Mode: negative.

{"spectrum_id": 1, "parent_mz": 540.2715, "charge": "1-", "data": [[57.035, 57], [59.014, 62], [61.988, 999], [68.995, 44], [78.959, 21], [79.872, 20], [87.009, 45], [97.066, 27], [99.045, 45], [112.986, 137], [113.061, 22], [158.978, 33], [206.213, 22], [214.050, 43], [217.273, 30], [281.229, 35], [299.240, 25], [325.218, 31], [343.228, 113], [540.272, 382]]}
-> By mass alone: 59.014 C2H3O2-, 57.035 C3H5O-. tR 116 s. Energy setting: 28.

{"spectrum_id": 2, "parent_mz": 369.1567, "charge": "1-", "data": [[57.035, 317, "C3H5O-"], [59.014, 638, "C2H3O2-"], [61.988, 157], [71.013, 146], [73.029, 183, "C3H5O2-"], [87.009, 290, "C3H3O3-"], [97.066, 314, "C6H9O-"], [99.045, 243, "C5H7O2-"], [127.040, 167, "C6H7O3-"], [143.071, 142, "C7H11O3-"], [145.048, 131], [151.077, 307, "C9H11O2-"], [165.092, 285, "C10H13O2-"], [177.093, 999, "C11H13O2-"], [179.144, 133, "C12H19O-"], [193.123, 229, "C12H17O2-"], [203.108, 139, "C13H15O2-"], [221.081, 223, "C12H13O4-"], [221.118, 158, "C13H17O3-"], [237.114, 141, "C13H17O4-"], [300.952, 214], [300.984, 159], [307.225, 173], [309.208, 236], [323.152, 163], [325.239, 194], [339.942, 147], [351.216, 169]]}
-> Ion formula probably C18H25O8-. A better scan would help confirm this. The spectrum may be mixed. tR 117 s. Energy setting: 28.

{"spectrum_id": 3, "parent_mz": 341.1617, "charge": "1-", "data": [[57.035, 284, "C3H5O-"], [59.014, 433, "C2H3O2-"], [71.013, 307, "C3H3O2-"], [73.029, 215, "C3H5O2-"], [87.009, 229, "C3H3O3-"], [99.045, 131, "C5H7O2-"], [101.061, 187, "C5H9O2-"], [113.024, 233, "C5H5O3-"], [113.061, 225, "C6H9O2-"], [129.056, 317, "C6H9O3-"], [130.984, 278], [153.092, 129, "C9H13O2-"], [158.979, 960], [169.086, 152, "C9H13O3-"], [183.139, 167, "C11H19O2-"], [212.859, 259], [220.074, 225, "C12H12O4-•"], [237.186, 154], [251.164, 143], [272.960, 622], [281.175, 226], [295.154, 257], [297.170, 195, "C16H25O5-"], [297.207, 131], [297.244, 245], [300.958, 173], [323.222, 118], [341.159, 999, "C17H25O7- (precursor)"]]}
-> Ion formula C17H25O7-; adduct and structure open. A better scan would help confirm this. The spectrum may be mixed. tR 117 s. Energy setting: 28.

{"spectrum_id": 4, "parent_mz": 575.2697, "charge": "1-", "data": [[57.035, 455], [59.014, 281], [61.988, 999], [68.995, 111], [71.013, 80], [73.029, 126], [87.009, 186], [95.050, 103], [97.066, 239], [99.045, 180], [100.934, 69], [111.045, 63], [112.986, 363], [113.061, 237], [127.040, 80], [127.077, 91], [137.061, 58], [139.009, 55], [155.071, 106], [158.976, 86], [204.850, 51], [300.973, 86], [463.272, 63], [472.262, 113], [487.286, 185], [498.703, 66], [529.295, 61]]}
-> By mass alone: 127.077 C7H11O2-, 127.040 C6H7O3-, 113.061 C6H9O2-, 111.045 C6H7O2-, 99.045 C5H7O2-, 97.066 C6H9O-, 95.050 C6H7O-, 87.009 C3H3O3-, 73.029 C3H5O2-, 71.013 C3H3O2-, 59.014 C2H3O2-, 57.035 C3H5O-. The spectrum may be mixed. tR 117 s. Energy setting: 28.

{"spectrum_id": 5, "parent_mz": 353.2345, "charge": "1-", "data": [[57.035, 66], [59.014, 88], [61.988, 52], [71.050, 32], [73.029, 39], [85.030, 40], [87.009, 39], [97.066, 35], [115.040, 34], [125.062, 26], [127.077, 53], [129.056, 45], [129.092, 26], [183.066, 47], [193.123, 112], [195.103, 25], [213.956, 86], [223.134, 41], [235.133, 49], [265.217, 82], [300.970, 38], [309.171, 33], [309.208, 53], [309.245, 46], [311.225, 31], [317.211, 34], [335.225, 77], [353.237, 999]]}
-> Neutral losses: H2O to 335.225, C2H2O to 311.225, CO2 to 309.245. By mass alone: 129.092 C7H13O2-, 129.056 C6H9O3-, 127.077 C7H11O2-, 125.062 C7H9O2-, 115.040 C5H7O3-, 97.066 C6H9O-, 87.009 C3H3O3-, 85.030 C4H5O2-, 59.014 C2H3O2-, 57.035 C3H5O-. tR 118 s. Energy setting: 28.

{"spectrum_id": 6, "parent_mz": 403.2350, "charge": "1-", "data": [[53.050, 47], [57.035, 322, "C3H5O-"], [59.014, 201, "C2H3O2-"], [61.988, 999], [71.049, 67, "C4H7O-"], [73.029, 97, "C3H5O2-"], [87.009, 105, "C3H3O3-"], [87.046, 54, "C4H7O2-"], [95.051, 120, "C6H7O-"], [97.066, 827, "C6H9O-"], [99.045, 202, "C5H7O2-"], [112.986, 105], [113.025, 49, "C5H5O3-"], [113.061, 802, "C6H9O2-"], [153.092, 70, "C9H13O2-"], [215.259, 94], [228.837, 68], [300.963, 109], [357.190, 121]]}
-> Ion formula probably C20H35O8-. This ion alone may not settle the call. tR 118 s. Energy setting: 28.

{"spectrum_id": 7, "parent_mz": 303.1461, "charge": "1-", "data": [[57.035, 441, "C3H5O-"], [59.014, 326, "C2H3O2-"], [73.029, 191, "C3H5O2-"], [77.032, 142], [85.030, 191, "C4H5O2-"], [87.009, 310, "C3H3O3-"], [97.066, 165, "C6H9O-"], [112.017, 332, "C5H4O3-•"], [113.025, 727, "C5H5O3-"], [113.061, 182, "C6H9O2-"], [130.984, 151], [131.069, 149], [146.065, 140], [154.903, 133], [158.979, 173], [195.103, 173, "C11H15O3-"], [239.129, 566, "C13H19O4-"], [257.104, 349, "C12H17O6-"], [257.139, 999, "C13H21O5-"], [259.242, 232], [303.148, 293, "C14H23O7- (precursor)"]]}
-> Ion formula probably C14H23O7-. The spectrum may be mixed. tR 118 s. Energy setting: 28.

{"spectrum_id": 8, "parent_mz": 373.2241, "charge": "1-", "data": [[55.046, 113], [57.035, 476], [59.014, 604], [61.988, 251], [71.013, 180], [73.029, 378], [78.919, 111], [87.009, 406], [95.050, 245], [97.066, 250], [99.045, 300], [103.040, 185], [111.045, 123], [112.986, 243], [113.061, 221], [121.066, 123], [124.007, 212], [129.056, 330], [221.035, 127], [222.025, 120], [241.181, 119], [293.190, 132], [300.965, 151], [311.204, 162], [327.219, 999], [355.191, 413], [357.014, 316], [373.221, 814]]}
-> Formula candidates: C19H33O7- (score 0.71, explains 56%). If C19H33O7-: peaks explained: 327.219 C18H31O5-, 241.181 C14H25O3-, 129.056 C6H9O3-, 121.066 C8H9O-, 113.061 C6H9O2-, 111.045 C6H7O2-, 103.040 C4H7O3-, 99.045 C5H7O2-, 97.066 C6H9O-, 95.050 C6H7O-, 87.009 C3H3O3-, 73.029 C3H5O2-, 59.014 C2H3O2-, 57.035 C3H5O-. Neutral losses: CH2O2 to 327.219, C5H8O4 to 241.181. tR 119 s. Energy setting: 28.

{"spectrum_id": 9, "parent_mz": 269.1400, "charge": "1-", "data": [[57.035, 480, "C3H5O-"], [59.014, 274, "C2H3O2-"], [73.029, 148, "C3H5O2-"], [81.034, 197, "C5H5O-"], [97.066, 228, "C6H9O-"], [115.077, 368, "C6H11O2-"], [129.056, 111, "C6H9O3-"], [131.072, 154, "C6H11O3-"], [139.077, 216, "C8H11O2-"], [153.129, 215, "C10H17O-"], [155.072, 541, "C8H11O3-"], [168.079, 331, "C9H12O3-•"], [170.816, 102], [181.161, 235, "C12H21O-"], [197.153, 123], [199.133, 110], [207.139, 365, "C13H19O2-"], [207.175, 347], [213.008, 405], [225.150, 557, "C13H21O3-"], [225.186, 770], [225.222, 191], [227.165, 446], [240.265, 103], [251.135, 170], [251.165, 688], [251.190, 109], [269.140, 999, "C14H21O5- (precursor)"]]}
-> Ion formula probably C14H21O5-. A better scan would help confirm this. The spectrum may be mixed. tR 119 s. Energy setting: 28.

{"spectrum_id": 10, "parent_mz": 535.3131, "charge": "1-", "data": [[57.035, 532, "C3H5O-"], [59.014, 217, "C2H3O2-"], [61.988, 999], [68.995, 65], [71.013, 99], [73.029, 133, "C3H5O2-"], [87.009, 77, "C3H3O3-"], [95.050, 107, "C6H7O-"], [97.066, 408, "C6H9O-"], [99.045, 250, "C5H7O2-"], [111.082, 44, "C7H11O-"], [112.986, 165], [113.061, 254, "C6H9O2-"], [129.056, 47, "C6H9O3-"], [137.061, 76, "C8H9O2-"], [139.076, 50, "C8H11O2-"], [158.977, 83], [217.276, 86], [327.974, 45], [383.707, 50], [387.737, 51], [448.866, 45], [477.271, 58, "C23H41O10-"], [535.317, 167, "C26H47O11- (precursor)"]]}
-> Ion formula probably C26H47O11-. The spectrum may be mixed. tR 119 s. Energy setting: 28.

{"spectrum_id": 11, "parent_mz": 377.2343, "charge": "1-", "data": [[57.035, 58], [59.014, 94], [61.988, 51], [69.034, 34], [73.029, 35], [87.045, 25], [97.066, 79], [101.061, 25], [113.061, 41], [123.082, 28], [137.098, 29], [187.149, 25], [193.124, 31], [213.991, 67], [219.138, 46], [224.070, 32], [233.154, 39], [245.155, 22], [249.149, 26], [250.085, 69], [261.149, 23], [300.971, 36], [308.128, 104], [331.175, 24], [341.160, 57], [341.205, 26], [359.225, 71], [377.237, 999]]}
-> By mass alone: 137.098 C9H13O-, 123.082 C8H11O-, 113.061 C6H9O2-, 101.061 C5H9O2-, 97.066 C6H9O-, 87.045 C4H7O2-, 73.029 C3H5O2-, 59.014 C2H3O2-, 57.035 C3H5O-. tR 120 s. Energy setting: 28.

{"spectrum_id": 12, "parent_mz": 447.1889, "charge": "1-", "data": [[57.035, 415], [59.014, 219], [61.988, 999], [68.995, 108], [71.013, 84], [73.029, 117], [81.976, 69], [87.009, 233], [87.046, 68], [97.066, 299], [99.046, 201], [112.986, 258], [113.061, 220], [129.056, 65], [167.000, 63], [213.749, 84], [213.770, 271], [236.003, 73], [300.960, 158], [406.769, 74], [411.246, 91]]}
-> By mass alone: 129.056 C6H9O3-, 113.061 C6H9O2-, 99.046 C5H7O2-, 97.066 C6H9O-, 87.046 C4H7O2-, 87.009 C3H3O3-, 73.029 C3H5O2-, 71.013 C3H3O2-, 59.014 C2H3O2-, 57.035 C3H5O-. tR 120 s. Energy setting: 28.

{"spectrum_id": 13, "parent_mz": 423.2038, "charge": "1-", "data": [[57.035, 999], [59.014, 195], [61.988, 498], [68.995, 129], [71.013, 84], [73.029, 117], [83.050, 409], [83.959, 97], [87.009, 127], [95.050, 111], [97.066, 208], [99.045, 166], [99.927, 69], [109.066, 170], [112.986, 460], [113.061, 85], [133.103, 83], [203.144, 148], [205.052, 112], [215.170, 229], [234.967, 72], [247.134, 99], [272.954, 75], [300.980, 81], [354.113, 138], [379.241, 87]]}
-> By mass alone: 133.103 C10H13-, 113.061 C6H9O2-, 109.066 C7H9O-, 99.045 C5H7O2-, 97.066 C6H9O-, 87.009 C3H3O3-, 59.014 C2H3O2-, 57.035 C3H5O-. tR 120 s. Energy setting: 28.

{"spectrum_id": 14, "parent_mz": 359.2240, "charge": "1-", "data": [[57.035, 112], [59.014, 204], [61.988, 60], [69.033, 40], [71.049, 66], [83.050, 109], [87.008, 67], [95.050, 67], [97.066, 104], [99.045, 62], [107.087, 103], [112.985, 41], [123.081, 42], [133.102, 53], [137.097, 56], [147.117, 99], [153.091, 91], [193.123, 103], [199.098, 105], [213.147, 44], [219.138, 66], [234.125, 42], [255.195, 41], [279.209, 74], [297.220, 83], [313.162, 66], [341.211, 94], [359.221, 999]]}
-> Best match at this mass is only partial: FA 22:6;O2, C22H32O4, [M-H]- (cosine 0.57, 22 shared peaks). By mass alone: 137.097 C9H13O-, 133.102 C10H13-, 107.087 C8H11-, 97.066 C6H9O-, 87.008 C3H3O3-, 59.014 C2H3O2-, 57.035 C3H5O-. The spectrum may be mixed. tR 120 s. Energy setting: 28.

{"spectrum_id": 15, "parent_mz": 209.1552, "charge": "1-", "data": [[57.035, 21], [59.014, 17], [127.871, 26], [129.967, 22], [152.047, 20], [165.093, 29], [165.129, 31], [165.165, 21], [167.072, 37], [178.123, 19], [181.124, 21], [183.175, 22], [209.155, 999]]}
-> Ion formula probably C13H21O2-. May be an in-source fragment. tR 120 s. Energy setting: 28.

{"spectrum_id": 16, "parent_mz": 537.2560, "charge": "1-", "data": [[57.035, 756, "C3H5O-"], [59.014, 222, "C2H3O2-"], [61.988, 999], [68.995, 134], [71.013, 71, "C3H3O2-"], [73.029, 163, "C3H5O2-"], [83.050, 73, "C5H7O-"], [87.009, 148, "C3H3O3-"], [95.051, 154, "C6H7O-"], [97.066, 471, "C6H9O-"], [99.045, 598, "C5H7O2-"], [103.054, 51], [111.046, 59, "C6H7O2-"], [111.082, 71, "C7H11O-"], [112.986, 395], [113.061, 242, "C6H9O2-"], [125.097, 66, "C8H13O-"], [127.040, 77, "C6H7O3-"], [137.098, 55, "C9H13O-"], [146.143, 52], [193.084, 55], [212.906, 304], [235.871, 55], [300.973, 156], [483.461, 56]]}
-> Ion formula probably C24H41O13-. This spectrum alone may not be enough to confirm it. tR 121 s. Energy setting: 28.

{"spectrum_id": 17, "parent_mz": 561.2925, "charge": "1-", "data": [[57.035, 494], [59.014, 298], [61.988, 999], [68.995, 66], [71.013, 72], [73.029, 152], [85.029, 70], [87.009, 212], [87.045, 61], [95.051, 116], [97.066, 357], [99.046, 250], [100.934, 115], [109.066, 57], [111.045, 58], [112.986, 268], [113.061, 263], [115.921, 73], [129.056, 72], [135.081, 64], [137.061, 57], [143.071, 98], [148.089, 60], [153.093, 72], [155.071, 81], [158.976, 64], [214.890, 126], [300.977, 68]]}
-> By mass alone: 153.093 C9H13O2-, 143.071 C7H11O3-, 137.061 C8H9O2-, 129.056 C6H9O3-, 113.061 C6H9O2-, 109.066 C7H9O-, 99.046 C5H7O2-, 97.066 C6H9O-, 95.051 C6H7O-, 87.045 C4H7O2-, 87.009 C3H3O3-, 85.029 C4H5O2-, 59.014 C2H3O2-, 57.035 C3H5O-. The spectrum may be mixed. tR 121 s. Energy setting: 28.

{"spectrum_id": 18, "parent_mz": 327.2189, "charge": "1-", "data": [[57.035, 54, "C3H5O-"], [59.014, 51, "C2H3O2-"], [71.013, 20], [73.029, 36], [87.009, 57, "C3H3O3-"], [171.103, 78, "C9H15O3-"], [185.119, 40, "C10H17O3-"], [197.119, 48, "C11H17O3-"], [201.114, 53, "C10H17O4-"], [215.129, 45, "C11H19O4-"], [227.129, 27], [241.180, 25], [265.218, 63, "C17H29O2-"], [269.176, 921, "C15H25O4-"], [269.205, 19], [270.179, 37], [281.211, 40, "C17H29O3-"], [281.248, 28], [283.241, 22], [291.197, 69, "C18H27O3-"], [309.208, 147, "C18H29O4-"], [309.244, 26], [327.218, 999, "C18H31O5- (precursor)"]]}
-> Ion formula probably C18H31O5-. tR 121 s. Energy setting: 28.

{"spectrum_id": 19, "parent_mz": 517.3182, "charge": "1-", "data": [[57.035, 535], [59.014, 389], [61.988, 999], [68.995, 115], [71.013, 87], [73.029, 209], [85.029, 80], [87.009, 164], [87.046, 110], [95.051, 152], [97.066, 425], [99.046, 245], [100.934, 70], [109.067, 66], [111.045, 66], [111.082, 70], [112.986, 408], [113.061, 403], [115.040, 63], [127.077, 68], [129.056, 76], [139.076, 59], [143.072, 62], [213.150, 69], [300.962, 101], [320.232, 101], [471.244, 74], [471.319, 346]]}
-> By mass alone: 143.072 C7H11O3-, 127.077 C7H11O2-, 115.040 C5H7O3-, 113.061 C6H9O2-, 111.082 C7H11O-, 109.067 C7H9O-, 99.046 C5H7O2-, 97.066 C6H9O-, 95.051 C6H7O-, 87.046 C4H7O2-, 87.009 C3H3O3-, 85.029 C4H5O2-, 71.013 C3H3O2-, 59.014 C2H3O2-, 57.035 C3H5O-. The spectrum may be mixed. tR 121 s. Energy setting: 28.

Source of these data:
Organism: Mus musculus
MS platform: Thermo Q Exactive HF hybrid Orbitrap
Preparation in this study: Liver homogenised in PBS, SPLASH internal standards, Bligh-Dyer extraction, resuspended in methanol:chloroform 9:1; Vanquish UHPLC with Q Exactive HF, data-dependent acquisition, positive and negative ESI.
Material: liver
Medium: standard chow diet
Title: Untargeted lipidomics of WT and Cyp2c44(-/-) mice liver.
